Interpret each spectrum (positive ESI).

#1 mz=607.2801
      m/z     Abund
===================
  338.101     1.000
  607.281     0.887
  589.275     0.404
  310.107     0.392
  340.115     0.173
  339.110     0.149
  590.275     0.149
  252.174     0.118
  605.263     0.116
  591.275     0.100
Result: Best ion formula, uncertain: C37H39N2O6+. (p = 0.74). Retention 586 s.
Fragment ions: 252.174 C18H22N+; 310.107 C18H16NO4+; 338.101 C19H16NO5+; 340.115 C19H18NO5+; 607.281 precursor

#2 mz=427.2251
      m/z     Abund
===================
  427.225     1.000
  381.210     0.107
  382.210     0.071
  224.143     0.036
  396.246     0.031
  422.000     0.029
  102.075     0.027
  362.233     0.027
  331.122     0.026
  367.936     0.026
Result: Losses from the precursor: C8H13NO5 to 224.143. Retention 589 s.

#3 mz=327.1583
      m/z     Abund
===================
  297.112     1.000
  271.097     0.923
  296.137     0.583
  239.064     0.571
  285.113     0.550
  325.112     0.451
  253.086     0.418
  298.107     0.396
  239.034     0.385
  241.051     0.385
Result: Losses from the precursor: C3H6 to 285.113, C4H8 to 271.097. Candidate ion formulas, none certain: C20H23O4+, score 0.46. Retention 590 s.

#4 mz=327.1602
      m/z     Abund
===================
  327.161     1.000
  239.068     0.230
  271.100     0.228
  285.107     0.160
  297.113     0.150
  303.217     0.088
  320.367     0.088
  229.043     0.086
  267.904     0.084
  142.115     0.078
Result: Best ion formula, uncertain: C20H23O4+. Retention 588 s.

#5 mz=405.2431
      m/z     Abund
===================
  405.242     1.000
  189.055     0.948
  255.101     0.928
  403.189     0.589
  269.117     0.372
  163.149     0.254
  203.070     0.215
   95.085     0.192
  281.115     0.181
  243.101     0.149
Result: Fragments with one fitting formula: 163.149 C12H19+, 95.085 C7H11+. Retention 589 s.

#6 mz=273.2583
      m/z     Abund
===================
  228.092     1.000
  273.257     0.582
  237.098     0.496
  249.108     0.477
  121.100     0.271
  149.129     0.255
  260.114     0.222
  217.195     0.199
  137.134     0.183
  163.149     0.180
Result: Composition C20H33+; not identified further. This scan alone may not settle the call. Much of the strong signal is not assigned to this ion. Retention 589 s.

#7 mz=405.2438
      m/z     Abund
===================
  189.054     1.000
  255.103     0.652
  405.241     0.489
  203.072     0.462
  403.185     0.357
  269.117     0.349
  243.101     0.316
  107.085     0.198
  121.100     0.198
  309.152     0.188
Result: Unknown. Retention 588 s.

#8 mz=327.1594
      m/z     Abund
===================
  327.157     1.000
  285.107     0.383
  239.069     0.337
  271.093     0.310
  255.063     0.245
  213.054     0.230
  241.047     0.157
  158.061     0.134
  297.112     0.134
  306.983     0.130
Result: Likely formula C20H22O4 ([M+H]+, ion C20H23O4+). Retention 586 s.

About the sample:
Species: Citrus sinensis
MS platform: maXis 4G
Preparation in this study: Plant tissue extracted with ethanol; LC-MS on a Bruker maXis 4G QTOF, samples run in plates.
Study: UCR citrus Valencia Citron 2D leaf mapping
